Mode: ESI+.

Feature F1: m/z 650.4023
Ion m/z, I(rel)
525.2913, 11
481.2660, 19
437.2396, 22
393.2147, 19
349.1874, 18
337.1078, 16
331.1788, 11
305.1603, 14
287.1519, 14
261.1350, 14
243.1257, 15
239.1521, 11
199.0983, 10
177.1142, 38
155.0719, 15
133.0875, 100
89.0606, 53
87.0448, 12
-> Small ions: 89.0606 C4H9O2+, 87.0448 C4H7O2+. Possible markers: 89.0606 (polyethylene glycol unit). Formula: undetermined. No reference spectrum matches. Observed at 231 s.

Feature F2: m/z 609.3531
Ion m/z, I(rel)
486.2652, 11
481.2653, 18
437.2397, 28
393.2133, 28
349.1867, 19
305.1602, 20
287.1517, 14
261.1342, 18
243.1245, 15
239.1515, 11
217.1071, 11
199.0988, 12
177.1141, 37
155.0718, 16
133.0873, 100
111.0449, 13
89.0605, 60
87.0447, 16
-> Small ions: 89.0605 C4H9O2+, 87.0447 C4H7O2+. Possible markers: 89.0605 (polyethylene glycol unit). Formula: undetermined. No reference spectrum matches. Observed at 227 s.

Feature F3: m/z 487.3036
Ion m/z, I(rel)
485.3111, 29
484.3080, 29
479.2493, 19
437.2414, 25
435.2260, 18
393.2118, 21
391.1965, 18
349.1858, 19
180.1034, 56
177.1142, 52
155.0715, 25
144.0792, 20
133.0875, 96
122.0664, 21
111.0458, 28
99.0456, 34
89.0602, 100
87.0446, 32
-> Small ions: 99.0456 C5H7O2+, 89.0602 C4H9O2+, 87.0446 C4H7O2+. Possible markers: 89.0602 (polyethylene glycol unit). Formula: undetermined. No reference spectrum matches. Observed at 227 s.

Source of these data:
Source: Homo sapiens
Instrument: impact
Study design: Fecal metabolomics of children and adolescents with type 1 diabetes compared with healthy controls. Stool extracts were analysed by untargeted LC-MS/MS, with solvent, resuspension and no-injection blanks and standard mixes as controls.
Material: feces
Clinical group: type 1 diabetes
Method: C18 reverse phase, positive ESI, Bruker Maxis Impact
Extract: methanol-water (1:1)
Dataset: SEED Grants - - Fecal
